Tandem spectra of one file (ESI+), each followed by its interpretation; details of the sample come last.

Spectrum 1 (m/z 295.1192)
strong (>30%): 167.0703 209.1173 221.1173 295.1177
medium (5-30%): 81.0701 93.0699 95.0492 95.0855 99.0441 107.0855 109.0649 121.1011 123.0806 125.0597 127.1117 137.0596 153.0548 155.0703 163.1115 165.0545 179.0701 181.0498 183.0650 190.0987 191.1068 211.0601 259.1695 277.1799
Best ion formula, uncertain: C15H19O6+. Estimated probability 0.79. RT = 3.9 min.
Peak formulas, by exact mass: m/z 81.0701 C6H9+; m/z 93.0699 C7H9+; m/z 95.0492 C6H7O+; m/z 95.0855 C7H11+; m/z 99.0441 C5H7O2+; m/z 107.0855 C8H11+; m/z 109.0649 C7H9O+; m/z 121.1011 C9H13+; m/z 123.0806 C8H11O+; m/z 125.0597 C7H9O2+; m/z 127.1117 C8H15O+; m/z 137.0596 C8H9O2+; m/z 153.0548 C8H9O3+; m/z 155.0703 C8H11O3+; m/z 163.1115 C11H15O+; m/z 165.0545 C9H9O3+; m/z 167.0703 C9H11O3+; m/z 179.0701 C10H11O3+; m/z 181.0498 C9H9O4+; m/z 183.0650 C9H11O4+; m/z 190.0987 C12H14O2+•; m/z 191.1068 C12H15O2+; m/z 209.1173 C12H17O3+ (loss of C3H2O3); m/z 211.0601 C10H11O5+ (loss of C5H8O); m/z 221.1173 C13H17O3+ (loss of C2H2O3); m/z 295.1177 precursor
Structure candidates for C15H18O6 [M+H]+, most likely first: Tutin, C=C(C)C1C2OC(=O)C1C1(O)C3OC3C3(CO3)C1(C)C2O (0.12); Corianin, C=C(C)C1C2OC(=O)C1C1(O)C3OC3C3(O)COC2C31C (0.04); something else (0.84)

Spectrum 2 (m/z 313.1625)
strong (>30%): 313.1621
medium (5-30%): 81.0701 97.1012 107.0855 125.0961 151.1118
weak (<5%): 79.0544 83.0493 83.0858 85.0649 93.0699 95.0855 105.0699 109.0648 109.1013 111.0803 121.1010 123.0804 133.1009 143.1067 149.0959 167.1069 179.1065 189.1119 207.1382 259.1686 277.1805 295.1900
Fragments with one fitting formula: 151.1118 C10H15O+, 149.0959 C10H13O+, 143.1067 C8H15O2+, 133.1009 C10H13+, 123.0804 C8H11O+, 121.1010 C9H13+, 111.0803 C7H11O+, 109.1013 C8H13+, 109.0648 C7H9O+, 107.0855 C8H11+, 105.0699 C8H9+, 97.1012 C7H13+, 95.0855 C7H11+, 93.0699 C7H9+, 85.0649 C5H9O+, 83.0858 C6H11+, 83.0493 C5H7O+, 81.0701 C6H9+, 79.0544 C6H7+. Tentative formulas, best first: C14H26NaO6+ 0.08. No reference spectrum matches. RT = 3.9 min

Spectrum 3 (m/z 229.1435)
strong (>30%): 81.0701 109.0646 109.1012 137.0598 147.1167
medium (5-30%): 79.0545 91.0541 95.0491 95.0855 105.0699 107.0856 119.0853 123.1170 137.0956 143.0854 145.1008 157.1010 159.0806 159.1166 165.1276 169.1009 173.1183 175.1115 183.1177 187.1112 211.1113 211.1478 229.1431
Likely formula C12H20O4 ([M+H]+, ion C12H21O4+). Estimated probability 0.91. RT = 3.8 min.
Peak formulas, by exact mass: m/z 79.0545 C6H7+; m/z 81.0701 C6H9+; m/z 91.0541 C7H7+; m/z 95.0491 C6H7O+; m/z 95.0855 C7H11+; m/z 105.0699 C8H9+; m/z 107.0856 C8H11+; m/z 109.0646 C7H9O+; m/z 109.1012 C8H13+; m/z 119.0853 C9H11+; m/z 123.1170 C9H15+; m/z 137.0956 C9H13O+ (loss of C3H8O3); m/z 143.0854 C11H11+ (loss of CH10O4); m/z 145.1008 C11H13+ (loss of CH8O4); m/z 147.1167 C11H15+ (loss of CH6O4); m/z 157.1010 C12H13+ (loss of H8O4); m/z 159.0806 C11H11O+ (loss of CH10O3); m/z 165.1276 C11H17O+ (loss of CH2O2 + H2O); m/z 175.1115 C12H15O+ (loss of 3 H2O); m/z 229.1431 precursor
Structure candidates for C12H20O4 [M+H]+, most likely first: diethyl oct-4-enedioate, CCOC(=O)CCC=CCCC(=O)OCC (0.23); something else (0.77)

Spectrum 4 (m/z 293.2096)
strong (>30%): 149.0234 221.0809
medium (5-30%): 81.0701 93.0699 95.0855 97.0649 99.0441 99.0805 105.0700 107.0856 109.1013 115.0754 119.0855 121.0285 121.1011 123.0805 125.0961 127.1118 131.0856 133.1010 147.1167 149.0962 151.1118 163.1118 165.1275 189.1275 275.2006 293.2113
The ion is C18H29O3+. Estimated probability 1.00. RT = 3.9 min.
Peak formulas, by exact mass: m/z 81.0701 C6H9+; m/z 93.0699 C7H9+; m/z 95.0855 C7H11+; m/z 97.0649 C6H9O+; m/z 99.0441 C5H7O2+; m/z 99.0805 C6H11O+; m/z 105.0700 C8H9+; m/z 107.0856 C8H11+; m/z 109.1013 C8H13+; m/z 115.0754 C6H11O2+; m/z 119.0855 C9H11+; m/z 121.0285 C7H5O2+; m/z 121.1011 C9H13+; m/z 123.0805 C8H11O+; m/z 127.1118 C8H15O+; m/z 131.0856 C10H11+; m/z 133.1010 C10H13+; m/z 147.1167 C11H15+; m/z 149.0962 C10H13O+; m/z 151.1118 C10H15O+; m/z 163.1118 C11H15O+; m/z 165.1275 C11H17O+; m/z 189.1275 C13H17O+; m/z 275.2006 C18H27O2+ (loss of H2O); m/z 293.2113 precursor

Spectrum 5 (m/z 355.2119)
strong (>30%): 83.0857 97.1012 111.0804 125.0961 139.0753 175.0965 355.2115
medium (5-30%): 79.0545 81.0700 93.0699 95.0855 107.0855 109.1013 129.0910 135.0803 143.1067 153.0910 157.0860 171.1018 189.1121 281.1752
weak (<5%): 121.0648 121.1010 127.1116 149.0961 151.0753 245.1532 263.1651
Best ion formula, uncertain: C19H31O6+. Estimated probability 0.88. RT = 3.9 min.
Peak formulas, by exact mass: m/z 79.0545 C6H7+; m/z 81.0700 C6H9+; m/z 83.0857 C6H11+; m/z 93.0699 C7H9+; m/z 95.0855 C7H11+; m/z 97.1012 C7H13+; m/z 107.0855 C8H11+; m/z 109.1013 C8H13+; m/z 111.0804 C7H11O+; m/z 121.0648 C8H9O+; m/z 121.1010 C9H13+; m/z 127.1116 C8H15O+; m/z 129.0910 C7H13O2+; m/z 135.0803 C9H11O+; m/z 139.0753 C8H11O2+; m/z 143.1067 C8H15O2+; m/z 149.0961 C10H13O+; m/z 151.0753 C9H11O2+; m/z 153.0910 C9H13O2+; m/z 157.0860 C8H13O3+; m/z 171.1018 C9H15O3+; m/z 175.0965 C8H15O4+; m/z 189.1121 C9H17O4+; m/z 245.1532 C16H21O2+; m/z 263.1651 C16H23O3+ (loss of C3H8O3); m/z 281.1752 C16H25O4+ (loss of C3H6O2); m/z 355.2115 precursor

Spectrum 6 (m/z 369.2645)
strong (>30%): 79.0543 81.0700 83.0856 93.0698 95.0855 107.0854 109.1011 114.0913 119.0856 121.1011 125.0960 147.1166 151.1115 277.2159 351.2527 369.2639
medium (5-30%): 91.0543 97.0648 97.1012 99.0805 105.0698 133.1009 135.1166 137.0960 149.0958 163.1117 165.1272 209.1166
Best ion formula, uncertain: C21H37O5+. Estimated probability 0.80. RT = 4.0 min.
Peak formulas, by exact mass: m/z 79.0543 C6H7+; m/z 81.0700 C6H9+; m/z 83.0856 C6H11+; m/z 91.0543 C7H7+; m/z 93.0698 C7H9+; m/z 95.0855 C7H11+; m/z 97.0648 C6H9O+; m/z 97.1012 C7H13+; m/z 99.0805 C6H11O+; m/z 105.0698 C8H9+; m/z 107.0854 C8H11+; m/z 109.1011 C8H13+; m/z 119.0856 C9H11+; m/z 121.1011 C9H13+; m/z 133.1009 C10H13+; m/z 135.1166 C10H15+; m/z 137.0960 C9H13O+; m/z 147.1166 C11H15+; m/z 149.0958 C10H13O+; m/z 151.1115 C10H15O+; m/z 163.1117 C11H15O+; m/z 165.1272 C11H17O+; m/z 209.1166 C12H17O3+; m/z 277.2159 C18H29O2+ (loss of C3H8O3); m/z 351.2527 C21H35O4+ (loss of H2O); m/z 369.2639 precursor

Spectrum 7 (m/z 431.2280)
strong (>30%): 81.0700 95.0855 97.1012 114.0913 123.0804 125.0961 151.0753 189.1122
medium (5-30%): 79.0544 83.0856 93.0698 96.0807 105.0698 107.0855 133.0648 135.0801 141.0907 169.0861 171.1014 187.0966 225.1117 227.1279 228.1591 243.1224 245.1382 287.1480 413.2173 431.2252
Best ion formula, uncertain: C21H35O9+. RT = 3.8 min.
Peak formulas, by exact mass: m/z 79.0544 C6H7+; m/z 81.0700 C6H9+; m/z 83.0856 C6H11+; m/z 93.0698 C7H9+; m/z 95.0855 C7H11+; m/z 97.1012 C7H13+; m/z 105.0698 C8H9+; m/z 107.0855 C8H11+; m/z 123.0804 C8H11O+; m/z 133.0648 C9H9O+; m/z 135.0801 C9H11O+; m/z 141.0907 C8H13O2+; m/z 151.0753 C9H11O2+; m/z 169.0861 C9H13O3+; m/z 171.1014 C9H15O3+; m/z 187.0966 C9H15O4+; m/z 189.1122 C9H17O4+; m/z 225.1117 C12H17O4+; m/z 227.1279 C12H19O4+; m/z 243.1224 C12H19O5+; m/z 245.1382 C12H21O5+; m/z 287.1480 C14H23O6+; m/z 413.2173 C21H33O8+ (loss of H2O); m/z 431.2252 precursor

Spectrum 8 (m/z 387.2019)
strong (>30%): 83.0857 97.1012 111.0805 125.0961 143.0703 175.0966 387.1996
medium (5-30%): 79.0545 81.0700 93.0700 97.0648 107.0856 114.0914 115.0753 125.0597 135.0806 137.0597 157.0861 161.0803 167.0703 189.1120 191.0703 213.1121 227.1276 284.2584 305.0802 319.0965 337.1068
Likely formula C19H30O8 ([M+H]+, ion C19H31O8+). Estimated probability 0.77. RT = 3.8 min.
Peak formulas, by exact mass: m/z 79.0545 C6H7+; m/z 81.0700 C6H9+; m/z 83.0857 C6H11+; m/z 93.0700 C7H9+; m/z 97.0648 C6H9O+; m/z 97.1012 C7H13+; m/z 107.0856 C8H11+; m/z 111.0805 C7H11O+; m/z 115.0753 C6H11O2+; m/z 125.0597 C7H9O2+; m/z 135.0806 C9H11O+; m/z 137.0597 C8H9O2+; m/z 143.0703 C7H11O3+; m/z 157.0861 C8H13O3+; m/z 161.0803 C7H13O4+; m/z 167.0703 C9H11O3+; m/z 175.0966 C8H15O4+; m/z 189.1120 C9H17O4+; m/z 191.0703 C11H11O3+; m/z 213.1121 C11H17O4+; m/z 227.1276 C12H19O4+; m/z 387.1996 precursor

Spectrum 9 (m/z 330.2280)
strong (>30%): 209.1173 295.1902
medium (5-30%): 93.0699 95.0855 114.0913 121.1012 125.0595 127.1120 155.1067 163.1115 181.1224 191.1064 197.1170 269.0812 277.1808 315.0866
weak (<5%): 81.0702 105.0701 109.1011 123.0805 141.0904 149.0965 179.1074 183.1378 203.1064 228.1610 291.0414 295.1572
Likely formula C17H28O5 ([M+NH4]+, ion C17H32NO5+). Some main peaks are unassigned, so the spectrum may be mixed. RT = 3.8 min

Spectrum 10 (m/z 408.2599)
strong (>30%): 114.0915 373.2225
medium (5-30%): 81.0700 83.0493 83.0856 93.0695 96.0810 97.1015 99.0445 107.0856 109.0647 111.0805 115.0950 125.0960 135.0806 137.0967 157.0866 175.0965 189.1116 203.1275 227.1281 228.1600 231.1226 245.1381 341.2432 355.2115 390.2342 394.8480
The ion is C19H38NO8+. A better scan would help confirm this. Estimated probability 0.93. RT = 3.9 min.
Peak formulas, by exact mass: m/z 81.0700 C6H9+; m/z 83.0493 C5H7O+; m/z 83.0856 C6H11+; m/z 93.0695 C7H9+; m/z 97.1015 C7H13+; m/z 99.0445 C5H7O2+; m/z 107.0856 C8H11+; m/z 109.0647 C7H9O+; m/z 111.0805 C7H11O+; m/z 135.0806 C9H11O+; m/z 137.0967 C9H13O+; m/z 157.0866 C8H13O3+; m/z 175.0965 C8H15O4+; m/z 189.1116 C9H17O4+; m/z 203.1275 C10H19O4+; m/z 228.1600 C12H22NO3+; m/z 231.1226 C11H19O5+; m/z 245.1381 C12H21O5+; m/z 355.2115 C19H31O6+ (loss of 2 H2O + NH3); m/z 373.2225 C19H33O7+ (loss of H2O + NH3)

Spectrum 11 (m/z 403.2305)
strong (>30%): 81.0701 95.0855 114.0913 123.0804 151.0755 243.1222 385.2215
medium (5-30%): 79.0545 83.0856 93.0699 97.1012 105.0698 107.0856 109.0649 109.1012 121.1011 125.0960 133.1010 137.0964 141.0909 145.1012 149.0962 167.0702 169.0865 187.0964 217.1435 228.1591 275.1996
Likely formula C18H36O8 ([M+Na]+, ion C18H36NaO8+). This ion alone may not settle the call. Estimated probability 0.72. RT = 3.9 min.
Peak formulas, by exact mass: m/z 79.0545 C6H7+; m/z 81.0701 C6H9+; m/z 83.0856 C6H11+; m/z 93.0699 C7H9+; m/z 95.0855 C7H11+; m/z 97.1012 C7H13+; m/z 105.0698 C8H9+; m/z 107.0856 C8H11+; m/z 109.0649 C7H9O+; m/z 109.1012 C8H13+; m/z 121.1011 C9H13+; m/z 123.0804 C8H11O+; m/z 133.1010 C10H13+; m/z 137.0964 C9H13O+; m/z 141.0909 C8H13O2+; m/z 145.1012 C11H13+; m/z 149.0962 C10H13O+; m/z 151.0755 C9H11O2+; m/z 167.0702 C9H11O3+; m/z 169.0865 C9H13O3+; m/z 187.0964 C9H15O4+; m/z 217.1435 C11H21O4+

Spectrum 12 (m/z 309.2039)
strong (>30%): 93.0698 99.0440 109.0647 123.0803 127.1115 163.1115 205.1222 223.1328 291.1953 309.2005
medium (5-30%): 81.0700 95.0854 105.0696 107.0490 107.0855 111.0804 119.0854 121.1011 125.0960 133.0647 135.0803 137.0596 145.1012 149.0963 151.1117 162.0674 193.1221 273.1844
Fragments with one fitting formula: 163.1115 C11H15O+, 127.1115 C8H15O+, 111.0804 C7H11O+, 109.0647 C7H9O+, 107.0855 C8H11+, 107.0490 C7H7O+, 105.0696 C8H9+, 99.0440 C5H7O2+, 95.0854 C7H11+, 93.0698 C7H9+, 81.0700 C6H9+. No confident formula. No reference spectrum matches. RT = 3.9 min

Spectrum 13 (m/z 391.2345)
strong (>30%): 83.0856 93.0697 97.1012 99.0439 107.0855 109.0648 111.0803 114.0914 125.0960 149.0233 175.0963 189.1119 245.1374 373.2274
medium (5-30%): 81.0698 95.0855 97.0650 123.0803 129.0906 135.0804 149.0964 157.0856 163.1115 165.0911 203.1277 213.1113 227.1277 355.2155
Best ion formula, uncertain: C19H35O8+. RT = 3.9 min.
Peak formulas, by exact mass: m/z 81.0698 C6H9+; m/z 83.0856 C6H11+; m/z 93.0697 C7H9+; m/z 95.0855 C7H11+; m/z 97.0650 C6H9O+; m/z 97.1012 C7H13+; m/z 99.0439 C5H7O2+; m/z 107.0855 C8H11+; m/z 109.0648 C7H9O+; m/z 111.0803 C7H11O+; m/z 123.0803 C8H11O+; m/z 129.0906 C7H13O2+; m/z 135.0804 C9H11O+; m/z 149.0233 C8H5O3+; m/z 149.0964 C10H13O+; m/z 157.0856 C8H13O3+; m/z 163.1115 C11H15O+; m/z 165.0911 C10H13O2+; m/z 175.0963 C8H15O4+; m/z 189.1119 C9H17O4+; m/z 203.1277 C10H19O4+; m/z 213.1113 C11H17O4+; m/z 227.1277 C12H19O4+; m/z 245.1374 C12H21O5+

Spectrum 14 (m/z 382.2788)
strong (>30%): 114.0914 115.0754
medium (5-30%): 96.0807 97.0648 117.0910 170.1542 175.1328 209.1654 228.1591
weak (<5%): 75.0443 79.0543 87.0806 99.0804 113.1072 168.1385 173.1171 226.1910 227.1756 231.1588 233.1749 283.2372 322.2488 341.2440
The ion is C18H40NO7+. A better scan would help confirm this. Estimated probability 0.91. RT = 3.7 min.
Peak formulas, by exact mass: m/z 97.0648 C6H9O+; m/z 115.0754 C6H11O2+; m/z 117.0910 C6H13O2+; m/z 170.1542 C10H20NO+; m/z 175.1328 C9H19O3+

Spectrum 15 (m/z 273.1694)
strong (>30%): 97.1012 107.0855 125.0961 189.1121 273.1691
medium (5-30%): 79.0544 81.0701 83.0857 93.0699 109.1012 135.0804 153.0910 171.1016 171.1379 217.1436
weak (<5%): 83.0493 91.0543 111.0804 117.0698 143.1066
Likely formula C14H24O5 ([M+H]+, ion C14H25O5+). Estimated probability 0.84. RT = 3.9 min.
Peak formulas, by exact mass: m/z 79.0544 C6H7+; m/z 81.0701 C6H9+; m/z 83.0857 C6H11+; m/z 93.0699 C7H9+; m/z 97.1012 C7H13+; m/z 107.0855 C8H11+; m/z 109.1012 C8H13+; m/z 135.0804 C9H11O+; m/z 143.1066 C8H15O2+; m/z 153.0910 C9H13O2+; m/z 171.1016 C9H15O3+; m/z 171.1379 C10H19O2+; m/z 189.1121 C9H17O4+ (loss of C5H8O); m/z 217.1436 C11H21O4+ (loss of C3H4O); m/z 273.1691 precursor

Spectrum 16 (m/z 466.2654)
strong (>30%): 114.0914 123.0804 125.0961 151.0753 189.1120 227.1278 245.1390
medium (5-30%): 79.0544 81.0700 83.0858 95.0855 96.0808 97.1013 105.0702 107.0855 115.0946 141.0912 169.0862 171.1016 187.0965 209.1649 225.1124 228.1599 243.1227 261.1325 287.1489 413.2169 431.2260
The ion is C21H40NO10+. A better scan would help confirm this. Estimated probability 0.91. RT = 3.8 min.
Peak formulas, by exact mass: m/z 79.0544 C6H7+; m/z 81.0700 C6H9+; m/z 83.0858 C6H11+; m/z 95.0855 C7H11+; m/z 97.1013 C7H13+; m/z 105.0702 C8H9+; m/z 107.0855 C8H11+; m/z 123.0804 C8H11O+; m/z 141.0912 C8H13O2+; m/z 151.0753 C9H11O2+; m/z 169.0862 C9H13O3+; m/z 171.1016 C9H15O3+; m/z 187.0965 C9H15O4+; m/z 189.1120 C9H17O4+; m/z 225.1124 C12H17O4+; m/z 227.1278 C12H19O4+; m/z 228.1599 C12H22NO3+; m/z 243.1227 C12H19O5+; m/z 245.1390 C12H21O5+; m/z 261.1325 C12H21O6+; m/z 287.1489 C14H23O6+; m/z 413.2169 C21H33O8+ (loss of 2 H2O + NH3); m/z 431.2260 C21H35O9+ (loss of H2O + NH3)

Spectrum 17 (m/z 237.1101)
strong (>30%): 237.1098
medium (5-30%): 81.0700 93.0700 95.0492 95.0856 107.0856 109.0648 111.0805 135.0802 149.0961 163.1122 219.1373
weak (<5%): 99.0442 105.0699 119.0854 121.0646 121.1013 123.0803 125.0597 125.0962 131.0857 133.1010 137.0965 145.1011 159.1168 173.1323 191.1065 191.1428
Likely formula C11H18O4 ([M+Na]+, ion C11H18NaO4+). Estimated probability 0.76. RT = 3.8 min.
Peak formulas, by exact mass: m/z 81.0700 C6H9+; m/z 93.0700 C7H9+; m/z 95.0492 C6H7O+; m/z 95.0856 C7H11+; m/z 99.0442 C5H7O2+; m/z 105.0699 C8H9+; m/z 107.0856 C8H11+; m/z 109.0648 C7H9O+; m/z 111.0805 C7H11O+; m/z 119.0854 C9H11+; m/z 121.0646 C8H9O+; m/z 121.1013 C9H13+; m/z 123.0803 C8H11O+; m/z 125.0597 C7H9O2+; m/z 131.0857 C10H11+; m/z 133.1010 C10H13+; m/z 135.0802 C9H11O+; m/z 137.0965 C9H13O+; m/z 145.1011 C11H13+ (loss of H5NaO4); m/z 149.0961 C10H13O+ (loss of CH5NaO3); m/z 163.1122 C11H15O+ (loss of H3NaO3); m/z 237.1098 precursor

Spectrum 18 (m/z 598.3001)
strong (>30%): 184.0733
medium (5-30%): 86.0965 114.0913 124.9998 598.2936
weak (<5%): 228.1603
Fragments with one fitting formula: 114.0913 C6H12NO+, 86.0965 C5H12N+. No confident formula. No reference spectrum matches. RT = 3.7 min

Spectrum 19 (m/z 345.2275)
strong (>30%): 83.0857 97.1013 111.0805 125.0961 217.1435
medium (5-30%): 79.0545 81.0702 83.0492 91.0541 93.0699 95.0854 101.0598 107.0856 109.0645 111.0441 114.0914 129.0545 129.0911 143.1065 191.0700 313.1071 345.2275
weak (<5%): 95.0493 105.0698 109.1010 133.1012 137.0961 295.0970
Best ion formula, uncertain: C18H33O6+. RT = 3.7 min.
Peak formulas, by exact mass: m/z 79.0545 C6H7+; m/z 81.0702 C6H9+; m/z 83.0492 C5H7O+; m/z 83.0857 C6H11+; m/z 91.0541 C7H7+; m/z 93.0699 C7H9+; m/z 95.0493 C6H7O+; m/z 95.0854 C7H11+; m/z 97.1013 C7H13+; m/z 101.0598 C5H9O2+; m/z 105.0698 C8H9+; m/z 107.0856 C8H11+; m/z 109.0645 C7H9O+; m/z 109.1010 C8H13+; m/z 111.0441 C6H7O2+; m/z 111.0805 C7H11O+; m/z 129.0545 C6H9O3+; m/z 129.0911 C7H13O2+; m/z 133.1012 C10H13+; m/z 137.0961 C9H13O+; m/z 143.1065 C8H15O2+; m/z 217.1435 C11H21O4+; m/z 345.2275 precursor

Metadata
Study organism: Homo sapiens
Instrument: Q Exactive
Material: surface swab
Extract: ethanol
Setting: house
Dataset: Homechem LCMS data
